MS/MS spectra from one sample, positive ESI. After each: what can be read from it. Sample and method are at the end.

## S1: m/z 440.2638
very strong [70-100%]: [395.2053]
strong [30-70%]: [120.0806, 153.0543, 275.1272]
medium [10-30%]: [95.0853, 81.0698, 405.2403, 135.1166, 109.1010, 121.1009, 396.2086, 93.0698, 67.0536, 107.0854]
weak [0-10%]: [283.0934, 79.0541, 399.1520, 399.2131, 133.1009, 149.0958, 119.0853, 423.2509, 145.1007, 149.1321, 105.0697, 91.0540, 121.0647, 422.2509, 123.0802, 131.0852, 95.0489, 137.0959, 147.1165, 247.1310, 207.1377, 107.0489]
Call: Precursor loses C2H7N to 395.2053. Tentative formulas, best first: C23H38NO7+ (69% of fragment height). The first would be C23H37NO7 as [M+H]+. If C23H38NO7+: main product ions: 395.2053 C21H31O7+, 207.1377 C13H19O2+, 153.0543 C8H9O3+, 149.1321 C11H17+, 149.0958 C10H13O+, 147.1165 C11H15+, 145.1007 C11H13+, 137.0959 C9H13O+, 135.1166 C10H15+, 133.1009 C10H13+, 131.0852 C10H11+, 123.0802 C8H11O+, 121.1009 C9H13+, 121.0647 C8H9O+, 120.0806 C8H10N+, 119.0853 C9H11+, 109.1010 C8H13+, 107.0854 C8H11+, 107.0489 C7H7O+, 105.0697 C8H9+, 95.0853 C7H11+, 95.0489 C6H7O+, 93.0698 C7H9+, 91.0540 C7H7+, 81.0698 C6H9+, 79.0541 C6H7+, 67.0536 C5H7+. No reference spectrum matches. tR 4.7 min.

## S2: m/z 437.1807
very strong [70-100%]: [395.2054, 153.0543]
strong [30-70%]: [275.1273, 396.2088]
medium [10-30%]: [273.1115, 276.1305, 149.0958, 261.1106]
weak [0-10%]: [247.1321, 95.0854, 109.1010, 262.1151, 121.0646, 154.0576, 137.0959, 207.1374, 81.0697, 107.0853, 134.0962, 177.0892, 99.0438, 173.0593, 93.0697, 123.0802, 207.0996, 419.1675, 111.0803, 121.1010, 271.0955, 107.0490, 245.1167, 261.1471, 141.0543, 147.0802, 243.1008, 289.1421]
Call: Precursor loses C6H10O5 to 275.1273. By mass alone: 153.0543 C8H9O3+, 149.0958 C10H13O+, 137.0959 C9H13O+, 134.0962 C9H12N+, 123.0802 C8H11O+, 121.1010 C9H13+, 121.0646 C8H9O+, 111.0803 C7H11O+, 109.1010 C8H13+, 107.0853 C8H11+, 99.0438 C5H7O2+, 95.0854 C7H11+, 93.0697 C7H9+, 81.0697 C6H9+. No formula scored well. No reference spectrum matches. tR 4.7 min.

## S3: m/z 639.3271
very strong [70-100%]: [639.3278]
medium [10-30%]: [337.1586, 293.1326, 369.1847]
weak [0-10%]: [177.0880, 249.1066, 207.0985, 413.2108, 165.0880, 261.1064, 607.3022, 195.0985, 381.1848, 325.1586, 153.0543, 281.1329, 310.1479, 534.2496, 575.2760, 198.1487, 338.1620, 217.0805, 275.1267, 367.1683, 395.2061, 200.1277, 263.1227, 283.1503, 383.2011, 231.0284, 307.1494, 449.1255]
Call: Precursor loses CH4O to 607.3022. By mass alone: 153.0543 C8H9O3+. No formula scored well. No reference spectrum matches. tR 4.7 min.

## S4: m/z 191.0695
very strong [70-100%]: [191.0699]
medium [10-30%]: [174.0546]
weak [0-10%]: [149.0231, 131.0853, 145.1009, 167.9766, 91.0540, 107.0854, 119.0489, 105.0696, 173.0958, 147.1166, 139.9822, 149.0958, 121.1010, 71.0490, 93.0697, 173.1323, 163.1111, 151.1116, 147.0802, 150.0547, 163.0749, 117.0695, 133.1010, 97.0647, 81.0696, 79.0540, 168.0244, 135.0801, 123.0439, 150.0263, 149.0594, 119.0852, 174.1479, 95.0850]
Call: The ion is C11H11O3+. This scan alone may not settle the call. tR 4.7 min.

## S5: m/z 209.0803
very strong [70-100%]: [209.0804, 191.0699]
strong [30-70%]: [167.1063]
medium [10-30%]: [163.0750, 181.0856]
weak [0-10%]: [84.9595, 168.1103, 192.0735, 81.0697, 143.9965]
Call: Ion C11H13O4+, likely [M+H]+ of C11H12O4; structure open. tR 4.8 min.
Ranked candidates for C11H12O4 [M+H]+: 6-Methoxymellein, COc1cc(O)c2c(c1)CC(C)OC2=O: 0.06; Monaschromone, Cc1c(O)cc2c(c1O)C(=O)OC(C)C2: 0.04; 2,4-dihydroxy-3-methyl-6-(2-oxopropyl)benzaldehyde, CC(=O)Cc1cc(O)c(C)c(O)c1C=O: 0.03; something else: 0.87
Peak assignments: 81.0697 C6H9+; 163.0750 C10H11O2+ (CH2O2 lost); 181.0856 C10H13O3+ (CO lost); 191.0699 C11H11O3+ (H2O lost); 209.0804 C11H13O4+ precursor

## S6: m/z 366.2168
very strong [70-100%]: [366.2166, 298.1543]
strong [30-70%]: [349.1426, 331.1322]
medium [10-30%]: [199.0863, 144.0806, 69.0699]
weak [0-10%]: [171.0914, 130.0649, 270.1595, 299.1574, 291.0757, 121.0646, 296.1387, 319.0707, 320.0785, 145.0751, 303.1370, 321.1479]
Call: Tentative composition C22H28N3O2+. tR 4.8 min.
Peak assignments: 69.0699 C5H9+; 121.0646 C8H9O+; 130.0649 C9H8N+; 144.0806 C10H10N+; 145.0751 C9H9N2+; 171.0914 C11H11N2+; 199.0863 C12H11N2O+; 270.1595 C16H20N3O+ (C6H8O lost); 296.1387 C17H18N3O2+ (C5H10 lost); 298.1543 C17H20N3O2+ (C5H8 lost); 366.2166 C22H28N3O2+ precursor

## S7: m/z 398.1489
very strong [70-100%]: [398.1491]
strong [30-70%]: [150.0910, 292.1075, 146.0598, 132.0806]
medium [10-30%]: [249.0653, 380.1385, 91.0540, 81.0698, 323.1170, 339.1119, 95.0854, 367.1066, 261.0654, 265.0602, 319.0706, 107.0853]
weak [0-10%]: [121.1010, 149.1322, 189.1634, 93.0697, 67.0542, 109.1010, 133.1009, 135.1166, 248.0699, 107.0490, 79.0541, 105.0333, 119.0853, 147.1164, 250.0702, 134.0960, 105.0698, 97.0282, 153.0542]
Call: Tentatively benzomalvin E, CN1C(=O)c2ccccc2-n2c(nc3ccccc3c2=O)C1C(O)c1ccccc1 or a related isomer (C24H19N3O3, [M+H]+). Likely class: Pyrimidodiazepines. tR 4.8 min.
Ranked candidates for C24H19N3O3 [M+H]+: benzomalvin E, CN1C(=O)c2ccccc2-n2c(nc3ccccc3c2=O)C1C(O)c1ccccc1: 0.41; something else: 0.59
Peak assignments: 67.0542 C5H7+; 79.0541 C6H7+; 81.0698 C6H9+; 91.0540 C7H7+; 93.0697 C7H9+; 95.0854 C7H11+; 97.0282 C5H5O2+; 105.0333 C7H5O+; 105.0698 C8H9+; 107.0490 C7H7O+; 107.0853 C8H11+; 119.0853 C9H11+; 132.0806 C9H10N+; 133.1009 C10H13+; 134.0960 C9H12N+; 146.0598 C9H8NO+; 150.0910 C9H12NO+; 153.0542 C8H9O3+; 248.0699 C16H10NO2+; 249.0653 C15H9N2O2+; 261.0654 C16H9N2O2+; 265.0602 C15H9N2O3+; 292.1075 C17H14N3O2+; 323.1170 C22H15N2O+ (C2H5NO2 lost); 339.1119 C22H15N2O2+ (C2H5NO lost); 367.1066 C23H15N2O3+ (CH5N lost); 380.1385 C24H18N3O2+ (H2O lost); 398.1491 C24H20N3O3+ precursor

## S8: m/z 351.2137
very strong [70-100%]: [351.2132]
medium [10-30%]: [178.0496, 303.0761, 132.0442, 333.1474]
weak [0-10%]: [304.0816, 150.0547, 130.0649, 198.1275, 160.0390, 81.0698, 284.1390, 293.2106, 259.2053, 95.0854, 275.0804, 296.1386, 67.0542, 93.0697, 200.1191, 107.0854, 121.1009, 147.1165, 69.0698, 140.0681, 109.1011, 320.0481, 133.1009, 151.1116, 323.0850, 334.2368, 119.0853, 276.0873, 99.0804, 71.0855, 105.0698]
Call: The ion is C18H32NaO5+. This scan alone may not settle the call. tR 4.9 min.

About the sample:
Source given for the study: Alternaria
MS platform: Q Exactive
Method: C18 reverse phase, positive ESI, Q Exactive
Extract: ethyl acetate
Time: 3 weeks
Material: fungal culture extract
Dataset: Chemical and Genetic Fungal Diversity
Keywords: LCMS, ALTERNARIA
